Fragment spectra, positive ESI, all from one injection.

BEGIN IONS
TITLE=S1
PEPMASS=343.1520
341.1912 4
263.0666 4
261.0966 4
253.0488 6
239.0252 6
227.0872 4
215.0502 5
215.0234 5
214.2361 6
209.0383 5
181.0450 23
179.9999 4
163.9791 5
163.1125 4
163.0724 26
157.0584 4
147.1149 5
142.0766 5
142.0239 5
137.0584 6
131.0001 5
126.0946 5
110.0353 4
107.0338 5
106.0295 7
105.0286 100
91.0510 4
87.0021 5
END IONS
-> Ion formula C20H23O5+; adduct and structure open. Some main peaks are unassigned, so the spectrum may be mixed. It comes off at 224 s.

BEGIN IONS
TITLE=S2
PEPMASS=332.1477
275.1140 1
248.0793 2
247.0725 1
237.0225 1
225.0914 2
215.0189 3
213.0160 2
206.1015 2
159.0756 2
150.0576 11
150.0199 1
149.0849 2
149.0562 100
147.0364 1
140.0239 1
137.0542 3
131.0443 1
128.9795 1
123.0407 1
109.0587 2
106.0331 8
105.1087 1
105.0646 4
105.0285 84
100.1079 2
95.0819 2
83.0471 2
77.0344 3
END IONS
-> Ion formula C18H22NO5+; adduct and structure open. A better scan would help confirm this. Some main peaks are unassigned, so the spectrum may be mixed. It comes off at 226 s.

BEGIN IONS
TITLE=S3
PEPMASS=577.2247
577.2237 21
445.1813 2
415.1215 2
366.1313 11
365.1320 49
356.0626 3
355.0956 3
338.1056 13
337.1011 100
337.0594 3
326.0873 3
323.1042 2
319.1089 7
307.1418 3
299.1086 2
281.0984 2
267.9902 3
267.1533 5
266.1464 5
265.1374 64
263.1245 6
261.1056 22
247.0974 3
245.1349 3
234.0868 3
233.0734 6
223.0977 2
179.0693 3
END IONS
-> Ion formula C27H38NaO12+; adduct and structure open. This ion alone may not settle the call. Some main peaks are unassigned, so the spectrum may be mixed. It comes off at 227 s.

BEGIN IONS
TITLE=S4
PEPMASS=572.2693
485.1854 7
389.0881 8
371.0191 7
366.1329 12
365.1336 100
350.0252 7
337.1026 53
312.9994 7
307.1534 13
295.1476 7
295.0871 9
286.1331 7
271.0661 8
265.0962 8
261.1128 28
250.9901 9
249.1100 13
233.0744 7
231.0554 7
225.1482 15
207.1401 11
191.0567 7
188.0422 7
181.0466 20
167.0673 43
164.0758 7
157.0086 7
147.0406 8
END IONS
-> Ion formula C27H42NO12+; adduct and structure open. A better scan would help confirm this. It comes off at 227 s.

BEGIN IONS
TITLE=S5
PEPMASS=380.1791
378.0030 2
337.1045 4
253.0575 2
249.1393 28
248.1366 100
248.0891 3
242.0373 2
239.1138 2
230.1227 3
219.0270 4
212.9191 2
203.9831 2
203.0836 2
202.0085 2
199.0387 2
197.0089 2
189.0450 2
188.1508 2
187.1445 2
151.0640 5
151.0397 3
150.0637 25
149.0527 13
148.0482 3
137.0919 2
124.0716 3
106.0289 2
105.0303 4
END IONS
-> Likely CCCCCC(=O)Cc1cnc2ccn(C3OC(CO)C(O)C3O)c(=O)n12 (C18H25N3O6, [M+H]+). Likely class: Pyrimidine nucleosides. Confidence 0.73. It comes off at 230 s.
Chance of each structure for C18H25N3O6 [M+H]+: 73% CCCCCC(=O)Cc1cnc2ccn(C3OC(CO)C(O)C3O)c(=O)n12 | 27% other

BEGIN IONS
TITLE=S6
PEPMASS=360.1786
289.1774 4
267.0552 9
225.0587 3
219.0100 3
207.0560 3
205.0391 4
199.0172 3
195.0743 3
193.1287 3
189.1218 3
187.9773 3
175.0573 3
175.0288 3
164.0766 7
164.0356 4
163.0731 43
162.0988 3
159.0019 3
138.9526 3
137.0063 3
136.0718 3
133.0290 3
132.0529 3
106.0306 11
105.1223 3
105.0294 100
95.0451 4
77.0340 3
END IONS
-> Ion formula C20H26NO5+; adduct and structure open. A better scan would help confirm this. Some main peaks are unassigned, so the spectrum may be mixed. It comes off at 230 s.

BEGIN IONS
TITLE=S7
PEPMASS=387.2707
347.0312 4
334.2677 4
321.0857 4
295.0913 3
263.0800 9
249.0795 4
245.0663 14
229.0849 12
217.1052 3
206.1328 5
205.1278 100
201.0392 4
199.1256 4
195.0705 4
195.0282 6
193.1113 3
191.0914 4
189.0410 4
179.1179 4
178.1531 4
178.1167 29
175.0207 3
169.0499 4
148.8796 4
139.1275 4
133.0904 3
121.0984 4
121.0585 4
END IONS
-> Ion formula C20H36N4NaO2+; adduct and structure open. A better scan would help confirm this. Some main peaks are unassigned, so the spectrum may be mixed. It comes off at 235 s.

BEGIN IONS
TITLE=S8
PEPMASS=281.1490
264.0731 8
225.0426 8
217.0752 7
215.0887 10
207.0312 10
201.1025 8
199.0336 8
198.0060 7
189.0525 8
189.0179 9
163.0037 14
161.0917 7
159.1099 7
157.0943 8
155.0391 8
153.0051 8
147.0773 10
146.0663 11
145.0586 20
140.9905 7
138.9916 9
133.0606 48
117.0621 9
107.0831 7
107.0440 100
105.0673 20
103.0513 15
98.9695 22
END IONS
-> Best ion formula, uncertain: C14H21N2O4+. Confidence 0.58. It comes off at 237 s.
Peak formulas, by exact mass: 201.1025: C12H13N2O+ (C2H8O3 lost) | 161.0917: C6H13N2O3+ | 133.0606: C4H9N2O3+ | 107.0440: C2H7N2O3+

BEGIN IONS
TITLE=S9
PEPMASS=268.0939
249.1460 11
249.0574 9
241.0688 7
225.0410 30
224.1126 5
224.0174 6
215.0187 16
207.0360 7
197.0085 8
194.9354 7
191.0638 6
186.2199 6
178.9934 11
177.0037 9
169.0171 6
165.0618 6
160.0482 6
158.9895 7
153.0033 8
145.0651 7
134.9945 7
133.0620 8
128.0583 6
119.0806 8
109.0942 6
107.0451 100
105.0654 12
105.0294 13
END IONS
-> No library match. Formula: undetermined. Small ions: 119.0806 C4H11N2O2+, 105.0654 C3H9N2O2+. It comes off at 238 s.

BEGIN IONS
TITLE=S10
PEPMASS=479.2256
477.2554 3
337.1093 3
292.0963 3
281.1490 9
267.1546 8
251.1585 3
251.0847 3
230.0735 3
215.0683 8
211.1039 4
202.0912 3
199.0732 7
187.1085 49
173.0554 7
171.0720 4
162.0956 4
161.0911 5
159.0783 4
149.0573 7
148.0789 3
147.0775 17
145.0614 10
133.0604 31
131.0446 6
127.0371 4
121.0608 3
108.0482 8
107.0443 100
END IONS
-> Ion formula C25H35O9+; adduct and structure open. A better scan would help confirm this. Some main peaks are unassigned, so the spectrum may be mixed. It comes off at 238 s.

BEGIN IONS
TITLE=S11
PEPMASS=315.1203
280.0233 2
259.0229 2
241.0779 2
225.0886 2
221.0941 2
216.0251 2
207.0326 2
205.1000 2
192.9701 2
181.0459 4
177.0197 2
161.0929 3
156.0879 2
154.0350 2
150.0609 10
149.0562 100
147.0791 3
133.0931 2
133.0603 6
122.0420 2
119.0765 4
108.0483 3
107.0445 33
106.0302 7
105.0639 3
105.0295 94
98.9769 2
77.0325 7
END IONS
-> Best ion formula, uncertain: C18H19O5+. A better scan would help confirm this. Some main peaks are unassigned, so the spectrum may be mixed. It comes off at 239 s.

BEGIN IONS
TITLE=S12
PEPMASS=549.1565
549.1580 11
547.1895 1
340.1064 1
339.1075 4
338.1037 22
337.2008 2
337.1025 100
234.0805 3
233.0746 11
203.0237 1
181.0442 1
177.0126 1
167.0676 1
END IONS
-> Tentatively COc1cc(C(=O)OCC2OC(Oc3cc(OC)c(OC)c(OC)c3)C(O)C(O)C2O)cc(OC)c1O or a related isomer (C24H30O13, [M+Na]+). Likely class: Tannins. This ion alone may not settle the call. Confidence 0.52. It comes off at 239 s.
Peak formulas, by exact mass: 549.1580: precursor | 337.1025: C18H18NaO5+

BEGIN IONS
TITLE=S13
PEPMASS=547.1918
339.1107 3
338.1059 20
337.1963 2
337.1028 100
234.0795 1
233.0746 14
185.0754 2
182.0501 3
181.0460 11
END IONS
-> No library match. Tentative formulas, best first: C27H35N2O6S2+, score 0.15. It comes off at 241 s.

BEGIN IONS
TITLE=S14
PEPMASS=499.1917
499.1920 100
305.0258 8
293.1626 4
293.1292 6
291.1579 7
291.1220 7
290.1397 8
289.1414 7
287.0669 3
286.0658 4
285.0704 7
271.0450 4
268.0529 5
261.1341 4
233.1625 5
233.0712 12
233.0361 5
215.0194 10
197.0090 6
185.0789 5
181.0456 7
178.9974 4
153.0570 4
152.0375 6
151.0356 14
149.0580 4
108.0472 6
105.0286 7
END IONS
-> Best ion formula, uncertain: C25H32NaO9+. This ion alone may not settle the call. It comes off at 244 s.

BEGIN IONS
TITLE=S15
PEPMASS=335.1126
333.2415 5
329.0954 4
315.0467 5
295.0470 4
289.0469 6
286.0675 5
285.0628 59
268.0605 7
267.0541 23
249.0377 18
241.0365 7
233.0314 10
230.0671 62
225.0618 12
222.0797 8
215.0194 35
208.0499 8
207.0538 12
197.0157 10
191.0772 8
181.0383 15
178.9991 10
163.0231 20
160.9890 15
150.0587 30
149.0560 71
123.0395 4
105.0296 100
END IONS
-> Likely metal adduct ion. Confidence 0.52. It comes off at 244 s.

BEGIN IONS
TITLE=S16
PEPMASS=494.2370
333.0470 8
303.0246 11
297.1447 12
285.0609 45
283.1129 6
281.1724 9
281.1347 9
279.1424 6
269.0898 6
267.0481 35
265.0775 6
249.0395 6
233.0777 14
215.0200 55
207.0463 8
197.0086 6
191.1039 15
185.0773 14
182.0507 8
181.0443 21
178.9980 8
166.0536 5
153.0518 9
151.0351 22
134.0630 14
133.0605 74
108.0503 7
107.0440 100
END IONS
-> Ion formula C25H36NO9+; adduct and structure open. Some main peaks are unassigned, so the spectrum may be mixed. It comes off at 244 s.

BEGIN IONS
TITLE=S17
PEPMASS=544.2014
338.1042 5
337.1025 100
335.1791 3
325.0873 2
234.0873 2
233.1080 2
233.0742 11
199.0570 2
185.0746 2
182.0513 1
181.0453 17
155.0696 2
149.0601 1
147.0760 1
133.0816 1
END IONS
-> Best ion formula, uncertain: C24H34NO13+. This ion alone may not settle the call. It comes off at 244 s.

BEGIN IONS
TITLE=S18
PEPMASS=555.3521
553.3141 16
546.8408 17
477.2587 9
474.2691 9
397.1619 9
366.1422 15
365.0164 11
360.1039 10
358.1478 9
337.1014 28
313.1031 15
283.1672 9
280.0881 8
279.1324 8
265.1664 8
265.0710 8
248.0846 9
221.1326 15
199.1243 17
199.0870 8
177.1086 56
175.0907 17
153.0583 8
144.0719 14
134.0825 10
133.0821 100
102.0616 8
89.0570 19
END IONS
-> Best ion formula, uncertain: C30H51O9+. A better scan would help confirm this. Some main peaks are unassigned, so the spectrum may be mixed. It comes off at 246 s.

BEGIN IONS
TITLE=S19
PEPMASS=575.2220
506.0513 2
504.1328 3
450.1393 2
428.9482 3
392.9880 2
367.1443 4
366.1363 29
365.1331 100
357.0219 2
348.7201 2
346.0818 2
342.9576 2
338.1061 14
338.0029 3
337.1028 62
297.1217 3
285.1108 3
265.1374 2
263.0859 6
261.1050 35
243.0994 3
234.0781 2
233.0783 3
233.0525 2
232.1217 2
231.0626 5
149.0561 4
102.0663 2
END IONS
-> C31H36NaO9+; most likely C31H36O9 as [M+Na]+. No structure assigned. Confidence 0.77. It comes off at 249 s.
Peak formulas, by exact mass: 365.1331: C20H22NaO5+ | 337.1028: C18H18NaO5+ | 263.0859: C21H11+ | 231.0626: C11H12NaO4+ | 149.0561: C7H10NaO2+

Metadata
Species: Homo sapiens
MS platform: maXis
Study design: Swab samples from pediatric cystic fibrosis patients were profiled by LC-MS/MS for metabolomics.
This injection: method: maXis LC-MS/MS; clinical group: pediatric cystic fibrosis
Data set: Pediatric CF samples
Repository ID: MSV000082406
